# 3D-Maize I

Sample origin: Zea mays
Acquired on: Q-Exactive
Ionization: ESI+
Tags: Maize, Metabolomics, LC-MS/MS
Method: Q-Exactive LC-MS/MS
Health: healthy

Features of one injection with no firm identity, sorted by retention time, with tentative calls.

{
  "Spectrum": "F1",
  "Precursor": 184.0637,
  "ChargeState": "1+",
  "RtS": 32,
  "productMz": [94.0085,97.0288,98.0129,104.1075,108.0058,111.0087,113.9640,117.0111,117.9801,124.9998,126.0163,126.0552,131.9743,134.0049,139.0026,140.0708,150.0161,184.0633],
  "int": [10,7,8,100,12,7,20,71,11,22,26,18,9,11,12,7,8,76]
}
Ion formula probably C5H14NO4S+. This spectrum alone may not be enough to confirm it. Much of the strong signal is not assigned to this ion.

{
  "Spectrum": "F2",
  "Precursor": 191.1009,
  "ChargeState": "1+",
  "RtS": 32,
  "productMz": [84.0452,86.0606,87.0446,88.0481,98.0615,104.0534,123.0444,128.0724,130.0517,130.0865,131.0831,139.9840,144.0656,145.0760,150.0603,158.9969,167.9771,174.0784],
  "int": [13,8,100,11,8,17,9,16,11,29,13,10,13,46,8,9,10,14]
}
Small ions: 144.0656 C6H10NO3+, 130.0865 C6H12NO2+.

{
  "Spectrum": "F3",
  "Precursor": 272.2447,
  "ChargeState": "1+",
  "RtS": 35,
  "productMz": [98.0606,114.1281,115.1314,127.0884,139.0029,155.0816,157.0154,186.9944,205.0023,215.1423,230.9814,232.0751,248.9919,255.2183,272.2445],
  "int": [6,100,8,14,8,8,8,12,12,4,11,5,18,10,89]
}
Precursor loses NH3 to 255.2183.

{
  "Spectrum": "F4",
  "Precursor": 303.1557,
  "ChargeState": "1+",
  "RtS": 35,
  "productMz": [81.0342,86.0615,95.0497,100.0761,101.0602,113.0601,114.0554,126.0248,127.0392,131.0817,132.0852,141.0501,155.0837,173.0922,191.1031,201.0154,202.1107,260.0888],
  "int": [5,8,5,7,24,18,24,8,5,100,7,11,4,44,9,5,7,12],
  "ion": ["C5H5O+","","C6H7O+","C5H10NO+","C5H9O2+","C6H9O2+ (loss of C7H14N2O4)","C5H8NO2+ (loss of C8H15NO4)","","C6H7O3+ (loss of C7H16N2O3)","C5H11N2O2+ (loss of C8H12O4)","","C2H9N2O5+ (loss of C11H14O)","","C7H13N2O3+ (loss of C6H10O3)","C7H15N2O4+ (loss of C6H8O2)","","",""]
}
[M+H]+ of C13H22N2O6; a weak lead is CC(=O)NC(CCCN(O)C(=O)C=C(C)CCO)C(=O)O or something close to it. Confidence 0.51.
Ranked candidates for C13H22N2O6 [M+H]+: 37% CC(=O)NC(CCCN(O)C(=O)C=C(C)CCO)C(=O)O; 63% not listed

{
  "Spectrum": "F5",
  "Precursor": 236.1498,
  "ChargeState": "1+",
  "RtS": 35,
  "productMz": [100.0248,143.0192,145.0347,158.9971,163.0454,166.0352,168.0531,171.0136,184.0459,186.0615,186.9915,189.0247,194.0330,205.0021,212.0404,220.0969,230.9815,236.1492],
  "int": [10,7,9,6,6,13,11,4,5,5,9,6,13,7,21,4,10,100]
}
Ion formula probably C10H22NO5+. This ion alone may not settle the call.

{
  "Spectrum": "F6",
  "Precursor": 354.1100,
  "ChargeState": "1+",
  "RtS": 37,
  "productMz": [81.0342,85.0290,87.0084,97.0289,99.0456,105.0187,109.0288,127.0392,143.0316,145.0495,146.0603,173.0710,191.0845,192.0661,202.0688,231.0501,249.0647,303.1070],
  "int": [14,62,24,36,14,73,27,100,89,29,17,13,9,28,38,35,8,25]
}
Small ions: 127.0392 C6H7O3+, 109.0288 C6H5O2+, 105.0187 C3H5O4+, 97.0289 C5H5O2+, 87.0084 C3H3O3+, 85.0290 C4H5O2+, 81.0342 C5H5O+.

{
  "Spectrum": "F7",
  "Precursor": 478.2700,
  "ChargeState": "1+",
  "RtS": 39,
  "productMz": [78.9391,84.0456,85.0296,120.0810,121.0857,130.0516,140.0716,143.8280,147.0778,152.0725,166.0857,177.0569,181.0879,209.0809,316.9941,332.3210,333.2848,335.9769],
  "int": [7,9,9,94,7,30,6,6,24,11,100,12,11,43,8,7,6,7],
  "ion": ["","","C4H5O2+","C8H10N+","","","C7H10NO2+","","","","C9H12NO2+","C13H7N+•","","C11H13O4+","","","",""]
}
Ion formula probably C28H36N3O4+. Confidence 0.61.

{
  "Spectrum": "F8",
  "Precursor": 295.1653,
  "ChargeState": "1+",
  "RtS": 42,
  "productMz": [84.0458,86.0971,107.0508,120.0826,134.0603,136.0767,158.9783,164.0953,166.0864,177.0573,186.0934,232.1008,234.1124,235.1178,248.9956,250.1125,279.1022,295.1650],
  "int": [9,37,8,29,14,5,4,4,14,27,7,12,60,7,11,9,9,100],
  "ion": ["","C5H12N+","","","C8H8NO+ (loss of C7H15NO3)","C8H10NO+ (loss of C7H13NO3)","","","C9H12NO2+ (loss of C6H11NO2)","C13H7N+•","","","C13H16NO3+ (loss of C2H7NO)","","","","","C15H23N2O4+ precursor"]
}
Ion formula probably C15H23N2O4+. This spectrum alone may not be enough to confirm it. Confidence 0.69.

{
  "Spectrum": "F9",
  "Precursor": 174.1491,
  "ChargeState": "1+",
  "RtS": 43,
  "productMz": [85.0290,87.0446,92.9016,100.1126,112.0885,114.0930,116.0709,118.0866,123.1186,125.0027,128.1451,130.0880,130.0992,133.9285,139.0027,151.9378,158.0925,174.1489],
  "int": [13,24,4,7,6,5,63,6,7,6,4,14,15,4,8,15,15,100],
  "ion": ["C4H5O2+ (loss of C5H15N)","C4H7O2+ (loss of C5H13N)","","C6H14N+ (loss of C3H6O2)","","","C5H10NO2+ (loss of C4H10)","C5H12NO2+ (loss of C4H8)","","","","","","","","","","C9H20NO2+ precursor"]
}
Ion C9H20NO2+, likely [M+H]+ of C9H19NO2; structure open. Confidence 0.79.

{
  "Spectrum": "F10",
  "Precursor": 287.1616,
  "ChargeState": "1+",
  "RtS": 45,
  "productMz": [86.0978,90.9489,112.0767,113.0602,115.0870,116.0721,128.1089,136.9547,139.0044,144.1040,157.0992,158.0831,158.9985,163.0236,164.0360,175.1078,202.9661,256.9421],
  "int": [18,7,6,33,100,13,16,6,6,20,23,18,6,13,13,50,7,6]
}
Small ions: 115.0870 C5H11N2O+, 113.0602 C6H9O2+.

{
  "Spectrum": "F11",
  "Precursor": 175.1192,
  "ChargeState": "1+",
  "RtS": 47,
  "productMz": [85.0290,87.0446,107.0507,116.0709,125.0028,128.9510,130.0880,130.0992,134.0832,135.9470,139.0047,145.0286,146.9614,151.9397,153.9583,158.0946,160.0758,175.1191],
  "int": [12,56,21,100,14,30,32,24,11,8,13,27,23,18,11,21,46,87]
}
Ion C6H15N4O2+, likely [M+H]+ of C6H14N4O2; structure open.

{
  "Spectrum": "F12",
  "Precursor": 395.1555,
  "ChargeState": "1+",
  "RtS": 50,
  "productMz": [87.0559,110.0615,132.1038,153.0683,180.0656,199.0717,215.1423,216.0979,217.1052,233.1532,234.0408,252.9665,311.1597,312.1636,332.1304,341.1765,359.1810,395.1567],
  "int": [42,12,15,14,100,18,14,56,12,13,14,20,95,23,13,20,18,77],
  "ion": ["C3H7N2O+","","","","C9H10NO3+","C8H11N2O4+ (loss of C9H12N2O3)","C13H17N3+•","C8H14N3O4+ (loss of C9H9NO3)","","C15H21O2+ (loss of C2H2N4O5)","C11H8NO5+ (loss of C6H15N3O2)","","C15H23N2O5+ (loss of C2N2O2)","","","","","C17H23N4O7+ precursor"]
}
Ion formula probably C17H23N4O7+. Confidence 0.51.

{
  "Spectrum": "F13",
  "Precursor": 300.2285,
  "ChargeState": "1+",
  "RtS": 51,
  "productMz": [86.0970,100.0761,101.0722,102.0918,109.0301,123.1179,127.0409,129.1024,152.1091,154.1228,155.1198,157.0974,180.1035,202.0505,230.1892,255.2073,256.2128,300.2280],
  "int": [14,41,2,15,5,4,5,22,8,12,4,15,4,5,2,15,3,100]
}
Ranked ion formulas (unconfirmed): C15H30N3O3+, score 0.46. Precursor loses CH3NO to 255.2073. Small ions: 157.0974 C7H13N2O2+, 154.1228 C9H16NO+, 129.1024 C6H13N2O+, 102.0918 C5H12NO+, 100.0761 C5H10NO+, 86.0970 C5H12N+.

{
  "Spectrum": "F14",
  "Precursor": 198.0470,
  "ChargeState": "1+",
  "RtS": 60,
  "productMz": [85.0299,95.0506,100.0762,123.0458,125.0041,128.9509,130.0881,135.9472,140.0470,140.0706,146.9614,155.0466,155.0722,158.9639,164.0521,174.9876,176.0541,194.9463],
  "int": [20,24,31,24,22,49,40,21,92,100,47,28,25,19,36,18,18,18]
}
Unassigned.

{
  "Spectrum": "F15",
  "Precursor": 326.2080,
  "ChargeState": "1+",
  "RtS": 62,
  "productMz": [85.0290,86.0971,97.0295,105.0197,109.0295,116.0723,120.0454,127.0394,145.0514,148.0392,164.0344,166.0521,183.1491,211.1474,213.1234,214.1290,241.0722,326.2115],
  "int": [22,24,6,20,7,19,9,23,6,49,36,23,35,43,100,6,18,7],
  "ion": ["C4H5O2+","C5H12N+","C5H5O2+","","C6H5O2+","","C7H6NO+","C6H7O3+ (loss of C10H21N3O)","","C8H6NO2+ (loss of C8H22N2O2)","C8H6NO3+ (loss of C8H22N2O)","C11H6N2+•","C10H19N2O+ (loss of C6H9NO3)","","C10H17N2O3+ (loss of C6H11NO)","","","C16H28N3O4+ precursor"]
}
Ion C16H28N3O4+, likely [M+H]+ of C16H27N3O4; structure open. Confidence 0.83.
Ranked candidates for C16H27N3O4 [M+H]+: 34% Ile-Pro-Pro, CCC(C)C(N)C(=O)N1CCCC1C(=O)N1CCCC1C(=O)O; 25% Leu-Pro-Pro, CC(C)CC(N)C(=O)N1CCCC1C(=O)N1CCCC1C(=O)O; 4% Pro-Ile-Pro, CCC(C)C(NC(=O)C1CCCN1)C(=O)N1CCCC1C(=O)O; 37% not listed

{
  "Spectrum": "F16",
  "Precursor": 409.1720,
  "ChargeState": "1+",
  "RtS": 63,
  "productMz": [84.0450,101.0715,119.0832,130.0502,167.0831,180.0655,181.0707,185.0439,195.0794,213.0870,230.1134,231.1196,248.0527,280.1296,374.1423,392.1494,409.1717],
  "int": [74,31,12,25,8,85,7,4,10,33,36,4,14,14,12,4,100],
  "ion": ["C4H6NO+","C4H9N2O+","","C5H8NO3+","","C9H10NO3+","","","C12H9N3+•","C9H13N2O4+ (loss of C9H12N2O3)","C9H16N3O4+ (loss of C9H9NO3)","","C7H10N3O7+ (loss of C11H15N)","C13H18N3O4+ (loss of C5H7NO3)","","","C18H25N4O7+ precursor"]
}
Ion formula probably C18H25N4O7+. Confidence 0.51.

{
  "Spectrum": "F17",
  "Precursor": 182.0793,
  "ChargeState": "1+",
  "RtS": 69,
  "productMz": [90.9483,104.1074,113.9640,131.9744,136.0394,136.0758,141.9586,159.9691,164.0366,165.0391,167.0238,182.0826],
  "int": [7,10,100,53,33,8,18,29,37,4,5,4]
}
Not annotated.

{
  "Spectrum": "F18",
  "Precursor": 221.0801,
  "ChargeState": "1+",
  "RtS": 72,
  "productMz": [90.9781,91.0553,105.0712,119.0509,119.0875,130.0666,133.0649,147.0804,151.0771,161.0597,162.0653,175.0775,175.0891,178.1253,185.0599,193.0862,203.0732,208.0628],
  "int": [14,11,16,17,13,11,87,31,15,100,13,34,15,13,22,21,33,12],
  "ion": ["","C7H7+ (loss of C5H6O4)","","","","","C9H9O+ (loss of C3H4O3)","C10H11O+ (loss of C2H2O3)","","C10H9O2+ (loss of C2H4O2)","","","","","C12H9O2+ (loss of 2 H2O)","C11H13O3+ (loss of CO)","",""]
}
Ion formula probably C12H13O4+. Confidence 0.63.

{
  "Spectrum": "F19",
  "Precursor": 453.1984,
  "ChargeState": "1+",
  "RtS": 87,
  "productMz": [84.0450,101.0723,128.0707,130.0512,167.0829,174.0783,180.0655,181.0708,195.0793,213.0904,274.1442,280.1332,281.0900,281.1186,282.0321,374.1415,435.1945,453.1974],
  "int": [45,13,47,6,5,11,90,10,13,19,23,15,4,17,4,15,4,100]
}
Small ions: 128.0707 C6H10NO2+, 84.0450 C4H6NO+.

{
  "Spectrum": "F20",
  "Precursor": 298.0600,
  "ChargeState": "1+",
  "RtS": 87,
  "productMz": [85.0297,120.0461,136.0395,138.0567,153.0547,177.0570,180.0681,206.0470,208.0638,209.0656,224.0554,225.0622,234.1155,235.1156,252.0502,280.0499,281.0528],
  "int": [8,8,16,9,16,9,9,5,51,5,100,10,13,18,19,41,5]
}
Precursor loses H2O to 280.0499.

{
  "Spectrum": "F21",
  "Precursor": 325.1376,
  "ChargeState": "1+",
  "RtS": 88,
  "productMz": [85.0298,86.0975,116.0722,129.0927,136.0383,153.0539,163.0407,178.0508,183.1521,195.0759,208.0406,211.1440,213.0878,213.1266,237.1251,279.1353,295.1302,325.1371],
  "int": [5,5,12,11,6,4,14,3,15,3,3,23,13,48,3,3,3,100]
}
Ion formula probably C13H22N2NaO6+. This ion alone may not settle the call.

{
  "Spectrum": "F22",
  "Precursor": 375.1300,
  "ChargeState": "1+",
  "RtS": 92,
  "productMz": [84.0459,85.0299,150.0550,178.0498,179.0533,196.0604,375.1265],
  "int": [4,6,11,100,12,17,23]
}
Ranked ion formulas (unconfirmed): C17H19N4O6+, score 0.46.

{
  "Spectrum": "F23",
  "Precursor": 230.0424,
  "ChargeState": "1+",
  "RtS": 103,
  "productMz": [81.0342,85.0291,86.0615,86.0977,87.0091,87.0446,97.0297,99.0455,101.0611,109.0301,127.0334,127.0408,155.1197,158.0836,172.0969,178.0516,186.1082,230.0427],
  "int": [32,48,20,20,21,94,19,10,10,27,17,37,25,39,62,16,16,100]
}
Ion formula probably C5H13NO7P+.

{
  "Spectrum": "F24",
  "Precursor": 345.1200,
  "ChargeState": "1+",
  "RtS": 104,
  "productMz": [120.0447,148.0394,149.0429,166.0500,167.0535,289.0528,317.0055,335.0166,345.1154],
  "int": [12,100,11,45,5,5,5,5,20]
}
Ranked ion formulas (unconfirmed): C16H17N4O5+, score 0.31.

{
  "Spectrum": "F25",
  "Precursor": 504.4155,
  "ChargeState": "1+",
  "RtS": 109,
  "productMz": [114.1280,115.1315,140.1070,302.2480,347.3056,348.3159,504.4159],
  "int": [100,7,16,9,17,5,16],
  "ion": ["C7H16N+","","C8H14NO+","C20H32NO+","C22H39N2O+ (loss of C8H15NO2)","","C30H54N3O3+ precursor"]
}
[M+H]+ of C30H53N3O3; best candidate, uncertain: flavunoidine, CC1CCC2C3(C)OC4(C)CC(OC(=O)C5CCC(C)(C)CN5)C12CC4C3NCCCCCN(C)C. Likely class: Prenol lipids. Confidence 0.61.
Ranked candidates for C30H53N3O3 [M+H]+: 61% flavunoidine, CC1CCC2C3(C)OC4(C)CC(OC(=O)C5CCC(C)(C)CN5)C12CC4C3NCCCCCN(C)C; 39% not listed
